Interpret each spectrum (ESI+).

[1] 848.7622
521.5074	15
549.5201	999	C36H69O3+
550.1937	41
551.5271	12
575.5565	155
577.5728	187
578.5440	15
603.5685	410	C40H75O3+
604.2986	14
831.7609	164	C53H101NO5+•
Interpretation: Likely formula C53H98O6 ([M+NH4]+, ion C53H102NO6+). Class: Glycerolipids. This scan alone may not settle the call. Confidence 0.90. Retention time: 67.3 min.

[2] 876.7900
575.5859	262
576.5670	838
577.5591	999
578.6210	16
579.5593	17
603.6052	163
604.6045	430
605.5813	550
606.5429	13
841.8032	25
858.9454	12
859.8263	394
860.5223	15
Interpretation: The ion is C55H106NO6+. This scan alone may not settle the call. Retention time: 67.4 min.

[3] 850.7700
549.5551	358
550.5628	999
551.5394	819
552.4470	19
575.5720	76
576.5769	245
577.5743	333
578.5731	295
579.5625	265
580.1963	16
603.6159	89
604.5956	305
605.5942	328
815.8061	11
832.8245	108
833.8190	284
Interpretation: Ion formula probably C53H102NO6+. The selected precursor is its M+2 isotope peak. Confidence 0.58. Retention time: 67.4 min.

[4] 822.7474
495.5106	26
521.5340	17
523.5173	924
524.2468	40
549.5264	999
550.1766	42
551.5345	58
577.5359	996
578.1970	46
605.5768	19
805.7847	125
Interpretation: The ion is C51H100NO6+. This scan alone may not settle the call. Retention time: 67.5 min.

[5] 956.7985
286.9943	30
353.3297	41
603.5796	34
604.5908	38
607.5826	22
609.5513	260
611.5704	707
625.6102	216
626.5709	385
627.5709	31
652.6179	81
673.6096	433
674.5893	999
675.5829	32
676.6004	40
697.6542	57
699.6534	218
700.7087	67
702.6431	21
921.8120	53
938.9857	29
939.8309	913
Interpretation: Ion formula probably C63H106NO5+. This scan alone may not settle the call. Retention time: 67.5 min.

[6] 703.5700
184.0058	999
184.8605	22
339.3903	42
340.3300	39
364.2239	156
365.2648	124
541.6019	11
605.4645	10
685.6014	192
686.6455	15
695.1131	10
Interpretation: Tentative formulas, best first: C39H80N2O6P+ (61% of fragment height). Retention time: 67.6 min.

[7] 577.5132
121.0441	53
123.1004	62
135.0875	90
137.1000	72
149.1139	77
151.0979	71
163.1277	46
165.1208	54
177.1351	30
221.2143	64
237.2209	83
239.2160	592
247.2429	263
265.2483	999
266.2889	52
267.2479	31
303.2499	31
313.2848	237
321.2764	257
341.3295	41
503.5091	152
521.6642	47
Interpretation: Ion formula probably C37H69O4+. Retention time: 67.7 min.

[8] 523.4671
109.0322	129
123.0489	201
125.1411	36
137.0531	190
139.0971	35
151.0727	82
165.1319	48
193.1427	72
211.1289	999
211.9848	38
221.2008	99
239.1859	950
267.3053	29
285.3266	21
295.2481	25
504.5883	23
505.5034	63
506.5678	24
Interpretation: The ion is C33H63O4+. This scan alone may not settle the call. Retention time: 67.7 min.

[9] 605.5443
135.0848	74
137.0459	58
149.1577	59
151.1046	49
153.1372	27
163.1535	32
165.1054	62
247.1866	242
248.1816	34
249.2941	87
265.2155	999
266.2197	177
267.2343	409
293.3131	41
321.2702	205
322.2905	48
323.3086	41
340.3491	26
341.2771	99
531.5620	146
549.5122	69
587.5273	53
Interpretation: The ion is C39H73O4+. This scan alone may not settle the call. Retention time: 67.8 min.

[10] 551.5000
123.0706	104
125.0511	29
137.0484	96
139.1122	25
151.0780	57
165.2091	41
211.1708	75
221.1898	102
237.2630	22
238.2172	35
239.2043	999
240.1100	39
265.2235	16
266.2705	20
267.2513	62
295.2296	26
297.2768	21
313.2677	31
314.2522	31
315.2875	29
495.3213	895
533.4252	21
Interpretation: Ion formula probably C35H67O4+. This scan alone may not settle the call. Retention time: 67.9 min.

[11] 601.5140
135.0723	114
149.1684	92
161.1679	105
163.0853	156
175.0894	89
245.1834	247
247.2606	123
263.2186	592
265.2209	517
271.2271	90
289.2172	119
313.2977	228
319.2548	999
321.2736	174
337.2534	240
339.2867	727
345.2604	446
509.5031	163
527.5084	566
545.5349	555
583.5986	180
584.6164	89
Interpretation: Ion formula probably C39H69O4+. Retention time: 68.0 min.

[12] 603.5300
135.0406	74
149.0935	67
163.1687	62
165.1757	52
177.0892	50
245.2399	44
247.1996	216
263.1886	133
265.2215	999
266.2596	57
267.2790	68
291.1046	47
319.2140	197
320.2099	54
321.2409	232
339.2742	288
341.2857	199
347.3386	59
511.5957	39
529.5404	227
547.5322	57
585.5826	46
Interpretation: Ion formula probably C39H71O4+. Retention time: 68.0 min.

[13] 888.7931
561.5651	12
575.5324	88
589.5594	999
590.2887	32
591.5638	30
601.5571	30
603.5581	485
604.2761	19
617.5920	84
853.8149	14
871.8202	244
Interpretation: Ion formula probably C56H106NO6+. This scan alone may not settle the call. Retention time: 68.1 min.

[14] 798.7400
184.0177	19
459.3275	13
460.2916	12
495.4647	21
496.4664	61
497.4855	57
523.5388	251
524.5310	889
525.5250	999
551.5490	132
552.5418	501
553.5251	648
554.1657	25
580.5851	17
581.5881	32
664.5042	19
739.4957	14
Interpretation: Ion formula probably C49H98NO6+. The selected precursor is its M+2 isotope peak. Retention time: 68.1 min.

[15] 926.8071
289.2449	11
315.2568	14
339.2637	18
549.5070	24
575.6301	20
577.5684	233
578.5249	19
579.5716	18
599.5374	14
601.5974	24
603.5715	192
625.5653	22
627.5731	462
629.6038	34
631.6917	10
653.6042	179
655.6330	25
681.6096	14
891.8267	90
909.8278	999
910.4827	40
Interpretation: Ion formula probably C59H108NO6+. Retention time: 68.2 min.

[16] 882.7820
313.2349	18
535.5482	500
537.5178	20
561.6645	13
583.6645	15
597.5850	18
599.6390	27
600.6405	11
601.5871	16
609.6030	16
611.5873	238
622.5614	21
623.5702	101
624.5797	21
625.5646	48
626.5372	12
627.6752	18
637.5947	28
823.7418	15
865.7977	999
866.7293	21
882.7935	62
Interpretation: Ion formula probably C57H104NO5+. This scan alone may not settle the call. Much of the strong signal is not assigned to this ion. Retention time: 68.2 min.

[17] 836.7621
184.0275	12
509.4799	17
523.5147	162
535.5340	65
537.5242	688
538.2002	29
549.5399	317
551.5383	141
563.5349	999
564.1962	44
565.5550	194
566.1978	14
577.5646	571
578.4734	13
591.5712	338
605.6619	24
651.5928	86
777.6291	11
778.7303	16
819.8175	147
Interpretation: Ion formula probably C52H102NO6+. This scan alone may not settle the call. Retention time: 68.2 min.

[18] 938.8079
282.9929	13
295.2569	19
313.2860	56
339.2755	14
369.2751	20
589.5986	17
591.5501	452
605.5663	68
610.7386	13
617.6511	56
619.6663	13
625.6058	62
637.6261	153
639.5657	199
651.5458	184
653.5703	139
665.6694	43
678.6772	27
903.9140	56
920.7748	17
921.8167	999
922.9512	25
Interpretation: Ion formula probably C60H108NO6+. Retention time: 68.3 min.

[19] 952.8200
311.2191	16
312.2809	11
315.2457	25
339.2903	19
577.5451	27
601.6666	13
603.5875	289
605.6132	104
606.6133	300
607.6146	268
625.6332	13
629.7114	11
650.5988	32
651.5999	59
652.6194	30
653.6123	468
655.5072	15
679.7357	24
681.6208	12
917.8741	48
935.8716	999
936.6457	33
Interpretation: Ion formula probably C61H110NO6+. This scan alone may not settle the call. Retention time: 68.3 min.

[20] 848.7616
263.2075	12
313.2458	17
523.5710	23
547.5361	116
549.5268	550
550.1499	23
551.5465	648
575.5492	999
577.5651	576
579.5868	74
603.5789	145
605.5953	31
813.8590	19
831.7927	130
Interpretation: The ion is C53H102NO6+. This scan alone may not settle the call. Retention time: 68.3 min.

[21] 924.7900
293.1838	31
311.1888	59
313.2447	21
341.2554	11
577.5554	67
579.5710	999	C41H73N+•
603.5486	16
605.5345	17
623.5341	128	C42H71O3+
625.5123	26
651.5558	147	C43H73NO3+•
889.8297	13
907.8082	357
Interpretation: Ion formula probably C59H106NO6+. This scan alone may not settle the call. Confidence 0.73. Retention time: 68.3 min.

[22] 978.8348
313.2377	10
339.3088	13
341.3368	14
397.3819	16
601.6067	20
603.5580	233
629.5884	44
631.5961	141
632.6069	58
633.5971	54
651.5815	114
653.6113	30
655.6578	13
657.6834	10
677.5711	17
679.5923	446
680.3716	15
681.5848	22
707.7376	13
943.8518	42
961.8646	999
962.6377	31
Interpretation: Ion formula probably C63H112NO6+. This scan alone may not settle the call. Much of the strong signal is not assigned to this ion. Retention time: 68.4 min.

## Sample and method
Sample origin: Homo sapiens
Instrument: LTQ Orbitrap Velos
Study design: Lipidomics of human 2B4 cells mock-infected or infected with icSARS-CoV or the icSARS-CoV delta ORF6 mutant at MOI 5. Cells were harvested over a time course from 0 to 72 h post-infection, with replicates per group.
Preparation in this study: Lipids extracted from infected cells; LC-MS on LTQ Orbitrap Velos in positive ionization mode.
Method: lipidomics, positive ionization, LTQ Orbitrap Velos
Time: 24 h post-infection
Dose: MOI 5
Treatment: icSARS-CoV infection
Material: cells
Strain: 2B4
Dataset: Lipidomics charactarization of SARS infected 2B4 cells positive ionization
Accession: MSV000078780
